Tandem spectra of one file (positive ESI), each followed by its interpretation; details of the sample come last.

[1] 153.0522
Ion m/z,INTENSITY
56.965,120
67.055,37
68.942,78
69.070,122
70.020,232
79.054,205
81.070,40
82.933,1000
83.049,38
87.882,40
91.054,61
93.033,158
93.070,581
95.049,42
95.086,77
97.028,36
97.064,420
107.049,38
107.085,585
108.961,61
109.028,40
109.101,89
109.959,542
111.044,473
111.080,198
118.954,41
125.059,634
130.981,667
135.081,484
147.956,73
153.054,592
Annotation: Fragments with one fitting formula: 111.044 C6H7O2+, 79.054 C6H7+, 69.070 C5H9+.

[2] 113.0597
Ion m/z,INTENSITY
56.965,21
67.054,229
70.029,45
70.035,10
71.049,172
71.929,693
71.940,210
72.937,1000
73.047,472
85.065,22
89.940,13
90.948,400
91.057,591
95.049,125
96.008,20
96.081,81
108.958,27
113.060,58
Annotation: Likely formula C6H8O2 ([M+H]+, ion C6H9O2+). Much of the strong signal is not assigned to this ion.

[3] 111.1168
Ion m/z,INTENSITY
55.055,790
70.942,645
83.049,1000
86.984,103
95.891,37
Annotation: Ion formula C8H15+; adduct and structure open. Much of the strong signal is not assigned to this ion.

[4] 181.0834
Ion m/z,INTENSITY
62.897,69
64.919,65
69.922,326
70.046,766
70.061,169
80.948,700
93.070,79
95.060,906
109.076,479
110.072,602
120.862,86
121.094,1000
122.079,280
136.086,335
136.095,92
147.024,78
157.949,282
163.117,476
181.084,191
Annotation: Fragments with one fitting formula: 109.076 C6H9N2+.

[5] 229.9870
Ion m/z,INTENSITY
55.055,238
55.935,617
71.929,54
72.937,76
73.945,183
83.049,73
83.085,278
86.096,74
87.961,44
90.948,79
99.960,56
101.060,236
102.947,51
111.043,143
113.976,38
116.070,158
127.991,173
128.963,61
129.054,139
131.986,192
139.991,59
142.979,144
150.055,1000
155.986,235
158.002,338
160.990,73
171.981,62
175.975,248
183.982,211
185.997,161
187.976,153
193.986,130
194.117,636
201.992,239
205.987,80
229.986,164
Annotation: Probably not a sample metabolite as such: iron adduct ion, FeC7H10O5+.

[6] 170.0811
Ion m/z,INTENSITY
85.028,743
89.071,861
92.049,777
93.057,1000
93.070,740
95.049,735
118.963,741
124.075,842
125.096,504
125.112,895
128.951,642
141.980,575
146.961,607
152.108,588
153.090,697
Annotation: Likely formula C8H11NO3 ([M+H]+, ion C8H12NO3+).

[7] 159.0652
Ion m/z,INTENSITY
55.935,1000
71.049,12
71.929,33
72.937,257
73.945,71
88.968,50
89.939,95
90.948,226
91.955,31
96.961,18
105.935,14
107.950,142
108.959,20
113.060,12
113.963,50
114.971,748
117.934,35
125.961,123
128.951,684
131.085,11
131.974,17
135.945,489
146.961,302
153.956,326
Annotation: Reads as inorganic or metal-containing ion.

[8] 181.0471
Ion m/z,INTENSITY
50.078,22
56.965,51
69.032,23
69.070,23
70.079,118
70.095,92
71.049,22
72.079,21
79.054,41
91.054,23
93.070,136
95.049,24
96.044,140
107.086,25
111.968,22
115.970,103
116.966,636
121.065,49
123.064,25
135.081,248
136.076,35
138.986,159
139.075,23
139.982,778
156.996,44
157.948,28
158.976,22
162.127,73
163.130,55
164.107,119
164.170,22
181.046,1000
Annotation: Fragments with one fitting formula: 79.054 C6H7+.

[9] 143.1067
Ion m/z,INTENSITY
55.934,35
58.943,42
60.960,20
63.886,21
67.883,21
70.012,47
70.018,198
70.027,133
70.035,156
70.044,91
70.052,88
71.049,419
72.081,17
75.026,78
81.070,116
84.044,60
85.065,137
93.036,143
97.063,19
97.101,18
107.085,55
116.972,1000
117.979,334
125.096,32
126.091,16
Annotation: Likely formula C8H14O2 ([M+H]+, ion C8H15O2+). Much of the strong signal is not assigned to this ion.

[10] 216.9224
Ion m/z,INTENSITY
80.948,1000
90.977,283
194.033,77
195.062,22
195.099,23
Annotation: Reads as inorganic or metal-containing ion.

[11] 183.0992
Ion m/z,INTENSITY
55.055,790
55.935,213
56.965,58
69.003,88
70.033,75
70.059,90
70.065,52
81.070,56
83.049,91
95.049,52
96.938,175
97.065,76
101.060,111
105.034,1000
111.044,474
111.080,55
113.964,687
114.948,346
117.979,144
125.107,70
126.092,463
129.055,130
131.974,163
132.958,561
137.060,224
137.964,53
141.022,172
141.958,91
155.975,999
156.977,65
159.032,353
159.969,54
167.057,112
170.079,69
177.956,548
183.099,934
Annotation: Fragments with one fitting formula: 126.092 C7H12NO+, 125.107 C7H13N2+, 111.044 C6H7O2+, 101.060 C5H9O2+, 55.055 C4H7+.

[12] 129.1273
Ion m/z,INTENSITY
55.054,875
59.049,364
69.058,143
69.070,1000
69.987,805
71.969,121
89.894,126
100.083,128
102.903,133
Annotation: Tentative composition C8H17O+. This spectrum alone may not be enough to confirm it.
Peaks: m/z 55.054 C4H7+ (loss of C4H10O); m/z 59.049 C3H7O+ (loss of C5H10); m/z 69.070 C5H9+ (loss of C3H8O)
Ranked candidates for C8H16O [M+H]+: 1-Octen-3-ol, C=CC(O)CCCCC 17%; 2-Octanone, CCCCCCC(C)=O 5%; 5-Methylheptan-2-one, CCC(C)CCC(C)=O 3%; something else 75%

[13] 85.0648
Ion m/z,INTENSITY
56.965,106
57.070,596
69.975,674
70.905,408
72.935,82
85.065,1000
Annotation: Likely formula C5H8O ([M+H]+, ion C5H9O+).

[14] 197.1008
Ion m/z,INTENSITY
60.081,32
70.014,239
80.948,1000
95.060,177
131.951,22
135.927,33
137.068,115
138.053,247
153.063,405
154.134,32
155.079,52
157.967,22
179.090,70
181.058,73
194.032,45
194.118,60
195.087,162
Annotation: Likely formula C6H14N4O2 ([M+Na]+, ion C6H14N4NaO2+).
Peaks: m/z 95.060 C5H7N2+; m/z 137.068 C5H10N2NaO+ (loss of CH4N2O); m/z 138.053 C5H9NNaO2+ (loss of CH5N3); m/z 153.063 C5H10N2NaO2+ (loss of CH4N2); m/z 155.079 C5H12N2NaO2+ (loss of CH2N2); m/z 179.090 C6H12N4NaO+ (loss of H2O)
Ranked candidates for C6H14N4O2 [M+Na]+: Arginine, NC(N)=NCCCC(N)C(=O)O 25%; something else 75%

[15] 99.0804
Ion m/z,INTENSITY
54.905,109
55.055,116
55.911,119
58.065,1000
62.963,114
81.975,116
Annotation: Likely formula C6H10O ([M+H]+, ion C6H11O+).

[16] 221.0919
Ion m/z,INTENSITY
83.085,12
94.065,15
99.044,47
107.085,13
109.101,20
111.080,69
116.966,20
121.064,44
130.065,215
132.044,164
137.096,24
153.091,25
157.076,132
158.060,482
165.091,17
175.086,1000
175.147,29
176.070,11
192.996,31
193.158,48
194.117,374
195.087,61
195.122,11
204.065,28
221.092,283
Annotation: Tentatively Oxindolylalanine, NC(CC1C(=O)Nc2ccccc21)C(=O)O (C11H12N2O3, [M+H]+).
Peaks: m/z 99.044 C5H7O2+; m/z 111.080 C7H11O+; m/z 121.064 C8H9O+; m/z 130.065 C9H8N+ (loss of C2H5NO3); m/z 132.044 C8H6NO+ (loss of C3H7NO2); m/z 157.076 C10H9N2+ (loss of CH2O2 + H2O); m/z 158.060 C10H8NO+ (loss of CH5NO2); m/z 175.086 C10H11N2O+ (loss of CH2O2); m/z 221.092 C11H13N2O3+ (precursor)
Ranked candidates for C11H12N2O3 [M+H]+: Oxindolylalanine, NC(CC1C(=O)Nc2ccccc21)C(=O)O 51%; O=C(O)C1CC2c3ccccc3NOC2N1 5%; something else 44%
